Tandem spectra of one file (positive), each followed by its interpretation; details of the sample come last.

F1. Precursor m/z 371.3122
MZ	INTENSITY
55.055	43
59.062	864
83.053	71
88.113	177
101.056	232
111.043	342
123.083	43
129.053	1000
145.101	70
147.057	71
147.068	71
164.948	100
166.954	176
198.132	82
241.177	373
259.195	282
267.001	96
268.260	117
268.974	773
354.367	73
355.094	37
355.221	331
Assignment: By mass alone: 145.101 C11H13+, 88.113 C5H14N+. No formula scored well. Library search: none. It comes off at 8.6 min.

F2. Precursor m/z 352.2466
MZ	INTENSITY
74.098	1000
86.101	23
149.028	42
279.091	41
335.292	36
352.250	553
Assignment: Tentative composition C20H34NO4+. This scan alone may not settle the call. It comes off at 8.4 min.

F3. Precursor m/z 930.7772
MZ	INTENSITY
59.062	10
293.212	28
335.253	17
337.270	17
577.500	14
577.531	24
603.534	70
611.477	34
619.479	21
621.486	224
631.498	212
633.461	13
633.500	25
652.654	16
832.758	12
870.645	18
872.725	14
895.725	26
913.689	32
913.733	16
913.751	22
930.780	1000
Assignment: Tentative composition C57H104NO8+. It comes off at 9.0 min.

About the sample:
Source: Homo sapiens
Sample metadata: method: reversed-phase LC-MS QTOF positive mode; clinical group: Pre-diabetic; material: plasma; neuropathy: no neuropathy
Title: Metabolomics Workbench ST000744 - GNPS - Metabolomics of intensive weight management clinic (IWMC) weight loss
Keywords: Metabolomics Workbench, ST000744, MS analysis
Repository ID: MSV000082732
